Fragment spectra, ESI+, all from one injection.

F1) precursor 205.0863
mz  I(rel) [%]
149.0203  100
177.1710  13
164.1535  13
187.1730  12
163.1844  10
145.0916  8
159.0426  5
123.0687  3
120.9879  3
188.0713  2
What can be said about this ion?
Ion formula C12H13O3+; adduct and structure open. A better scan would help confirm this. Much of the strong signal is not assigned to this ion. Retention 25.2 min.

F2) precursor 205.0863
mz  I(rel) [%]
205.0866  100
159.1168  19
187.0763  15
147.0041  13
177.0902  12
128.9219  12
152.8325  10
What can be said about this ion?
Best ion formula, uncertain: C12H13O3+. Retention 25.9 min.

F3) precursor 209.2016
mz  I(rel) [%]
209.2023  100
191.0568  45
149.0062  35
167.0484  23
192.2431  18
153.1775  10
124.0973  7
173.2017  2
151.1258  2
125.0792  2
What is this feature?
Ion formula C13H25N2+; adduct and structure open. A better scan would help confirm this. Retention 25.2 min.

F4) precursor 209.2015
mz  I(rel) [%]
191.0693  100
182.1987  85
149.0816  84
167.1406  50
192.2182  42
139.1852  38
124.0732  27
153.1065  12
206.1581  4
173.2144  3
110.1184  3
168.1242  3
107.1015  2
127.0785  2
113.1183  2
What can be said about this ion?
Ion formula C13H25N2+; adduct and structure open. A better scan would help confirm this. Retention 25.5 min.

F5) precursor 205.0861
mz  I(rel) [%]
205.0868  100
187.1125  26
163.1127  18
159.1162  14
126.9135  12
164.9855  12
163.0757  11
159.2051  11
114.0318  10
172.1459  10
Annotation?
Ion formula C12H13O3+; adduct and structure open. A better scan would help confirm this. Retention 23.9 min.

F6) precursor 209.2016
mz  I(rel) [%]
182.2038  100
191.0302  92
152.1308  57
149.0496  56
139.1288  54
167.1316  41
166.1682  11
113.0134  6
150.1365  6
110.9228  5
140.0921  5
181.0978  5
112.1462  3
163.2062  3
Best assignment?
Ion formula C13H25N2+; adduct and structure open. A better scan would help confirm this. Retention 24.6 min.

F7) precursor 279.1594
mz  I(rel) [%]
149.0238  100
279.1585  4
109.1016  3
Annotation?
C16H23O4+; most likely C16H22O4 as [M+H]+. No structure assigned. Class: Benzene and substituted derivatives. Confidence 0.89. Retention 25.8 min.
Candidates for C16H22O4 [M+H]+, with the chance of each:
- 30% Dibutyl phthalate, CCCCOC(=O)c1ccccc1C(=O)OCCCC
- 6% Octyl hydrogen phthalate, CCCCCCCCOC(=O)c1ccccc1C(=O)O
- 5% Diisobutyl phthalate, CC(C)COC(=O)c1ccccc1C(=O)OCC(C)C
- 59% something else
Assigned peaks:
- 149.0238 = C8H5O3+
- 279.1585 = C16H23O4+ (precursor)

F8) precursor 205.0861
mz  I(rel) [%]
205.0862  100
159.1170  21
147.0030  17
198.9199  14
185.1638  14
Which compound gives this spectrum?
Best ion formula, uncertain: C12H13O3+. A better scan would help confirm this. Retention 25.5 min.

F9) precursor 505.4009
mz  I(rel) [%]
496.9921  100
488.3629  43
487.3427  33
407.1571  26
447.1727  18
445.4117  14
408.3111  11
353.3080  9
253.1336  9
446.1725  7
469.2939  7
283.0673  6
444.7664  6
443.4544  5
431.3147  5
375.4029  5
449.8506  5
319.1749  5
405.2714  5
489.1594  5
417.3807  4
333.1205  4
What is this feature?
Best ion formula, uncertain: C30H53N2O4+. A better scan would help confirm this. Retention 24.2 min.

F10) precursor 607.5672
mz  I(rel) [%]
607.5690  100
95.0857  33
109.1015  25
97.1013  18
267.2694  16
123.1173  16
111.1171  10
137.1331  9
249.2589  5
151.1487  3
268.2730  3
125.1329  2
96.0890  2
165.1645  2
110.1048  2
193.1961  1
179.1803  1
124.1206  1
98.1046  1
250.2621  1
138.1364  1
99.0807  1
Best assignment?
Ion formula C39H75O4+; adduct and structure open. Class: Glycerolipids. Confidence 1.00. Retention 24.8 min.
Assigned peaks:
- 95.0857 = C7H11+
- 97.1013 = C7H13+
- 109.1015 = C8H13+
- 111.1171 = C8H15+
- 123.1173 = C9H15+
- 125.1329 = C9H17+
- 137.1331 = C10H17+
- 151.1487 = C11H19+
- 165.1645 = C12H21+
- 193.1961 = C14H25+
- 249.2589 = C18H33+
- 267.2694 = C18H35O+
- 607.5690 = C39H75O4+ (precursor)

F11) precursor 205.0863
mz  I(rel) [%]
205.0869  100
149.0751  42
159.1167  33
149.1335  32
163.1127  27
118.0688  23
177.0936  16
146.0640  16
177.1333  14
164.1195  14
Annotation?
Best ion formula, uncertain: C12H13O3+. A better scan would help confirm this. Retention 25.2 min.

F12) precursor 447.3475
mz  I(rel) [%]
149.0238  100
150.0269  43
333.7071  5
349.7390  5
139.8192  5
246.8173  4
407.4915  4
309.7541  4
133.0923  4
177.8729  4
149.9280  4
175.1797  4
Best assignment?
Tentatively Didecyl phthalate, CCCCCCCCCCOC(=O)c1ccccc1C(=O)OCCCCCCCCCC or a related isomer (C28H46O4, [M+H]+). Confidence 0.55. Retention 24.8 min.
Candidates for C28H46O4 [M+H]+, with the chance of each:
- 17% Didecyl phthalate, CCCCCCCCCCOC(=O)c1ccccc1C(=O)OCCCCCCCCCC
- 10% bis(2-propylheptyl) benzene-1,2-dicarboxylate, CCCCCC(CCC)COC(=O)c1ccccc1C(=O)OCC(CCC)CCCCC
- 73% something else
Assigned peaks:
- 149.0238 = C8H5O3+

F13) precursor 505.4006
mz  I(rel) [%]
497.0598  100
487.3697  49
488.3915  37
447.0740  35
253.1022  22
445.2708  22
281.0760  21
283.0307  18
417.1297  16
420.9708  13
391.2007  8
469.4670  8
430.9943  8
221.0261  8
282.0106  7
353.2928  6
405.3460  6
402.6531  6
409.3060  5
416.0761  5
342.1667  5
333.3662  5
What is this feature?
Best ion formula, uncertain: C30H53N2O4+. A better scan would help confirm this. Retention 25.8 min.

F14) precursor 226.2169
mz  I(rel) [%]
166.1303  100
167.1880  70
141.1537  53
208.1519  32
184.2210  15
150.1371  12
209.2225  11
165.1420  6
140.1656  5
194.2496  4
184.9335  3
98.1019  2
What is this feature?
Best ion formula, uncertain: C14H28NO+. A better scan would help confirm this. Retention 24.2 min.

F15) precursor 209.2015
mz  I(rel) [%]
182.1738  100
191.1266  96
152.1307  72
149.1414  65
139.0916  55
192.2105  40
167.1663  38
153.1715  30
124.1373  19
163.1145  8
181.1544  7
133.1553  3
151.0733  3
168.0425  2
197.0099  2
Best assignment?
Ion formula C13H25N2+; adduct and structure open. A better scan would help confirm this. Retention 24.4 min.

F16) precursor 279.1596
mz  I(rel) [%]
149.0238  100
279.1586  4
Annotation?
C16H23O4+; most likely C16H22O4 as [M+H]+. No structure assigned. Confidence 0.78. Retention 25.6 min.
Candidates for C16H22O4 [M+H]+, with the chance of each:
- 30% Dibutyl phthalate, CCCCOC(=O)c1ccccc1C(=O)OCCCC
- 6% Diisobutyl phthalate, CC(C)COC(=O)c1ccccc1C(=O)OCC(C)C
- 5% Octyl hydrogen phthalate, CCCCCCCCOC(=O)c1ccccc1C(=O)O
- 59% something else
Assigned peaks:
- 149.0238 = C8H5O3+
- 279.1586 = C16H23O4+ (precursor)

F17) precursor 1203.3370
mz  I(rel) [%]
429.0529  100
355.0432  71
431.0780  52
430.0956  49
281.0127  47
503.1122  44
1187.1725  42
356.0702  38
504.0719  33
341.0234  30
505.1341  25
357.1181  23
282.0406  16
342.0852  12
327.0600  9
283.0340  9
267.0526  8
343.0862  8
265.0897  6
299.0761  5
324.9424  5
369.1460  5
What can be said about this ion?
Likely siloxane background ion. A better scan would help confirm this. Confidence 0.93. Retention 25.7 min.

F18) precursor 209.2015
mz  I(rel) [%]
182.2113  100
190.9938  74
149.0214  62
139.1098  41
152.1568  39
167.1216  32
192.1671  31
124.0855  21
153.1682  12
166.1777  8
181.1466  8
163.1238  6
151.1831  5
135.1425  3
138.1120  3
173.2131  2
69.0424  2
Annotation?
Best ion formula, uncertain: C13H25N2+. A better scan would help confirm this. Retention 24.9 min.

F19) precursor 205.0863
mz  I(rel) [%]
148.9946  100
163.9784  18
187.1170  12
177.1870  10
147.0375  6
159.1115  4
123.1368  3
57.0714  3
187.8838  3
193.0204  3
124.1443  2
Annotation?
Best ion formula, uncertain: C12H13O3+. A better scan would help confirm this. Much of the strong signal is not assigned to this ion. Retention 25.9 min.

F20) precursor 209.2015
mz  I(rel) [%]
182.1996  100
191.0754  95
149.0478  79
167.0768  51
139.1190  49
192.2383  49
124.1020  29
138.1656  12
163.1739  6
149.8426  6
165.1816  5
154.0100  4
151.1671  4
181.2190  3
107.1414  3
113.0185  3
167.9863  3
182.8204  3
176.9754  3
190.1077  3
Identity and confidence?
Ion formula C13H25N2+; adduct and structure open. A better scan would help confirm this. Retention 25.0 min.

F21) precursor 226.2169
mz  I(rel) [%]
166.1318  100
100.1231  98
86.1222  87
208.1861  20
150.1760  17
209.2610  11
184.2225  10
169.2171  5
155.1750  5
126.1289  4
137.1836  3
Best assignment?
Best ion formula, uncertain: C14H28NO+. A better scan would help confirm this. Much of the strong signal is not assigned to this ion. Retention 25.9 min.

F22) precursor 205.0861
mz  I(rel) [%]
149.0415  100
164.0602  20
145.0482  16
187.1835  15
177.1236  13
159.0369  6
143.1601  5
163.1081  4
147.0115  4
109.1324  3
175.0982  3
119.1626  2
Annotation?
Best ion formula, uncertain: C12H13O3+. A better scan would help confirm this. Much of the strong signal is not assigned to this ion. Retention 24.5 min.

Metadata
Mass spectrometer: LTQ Velos ETD
Run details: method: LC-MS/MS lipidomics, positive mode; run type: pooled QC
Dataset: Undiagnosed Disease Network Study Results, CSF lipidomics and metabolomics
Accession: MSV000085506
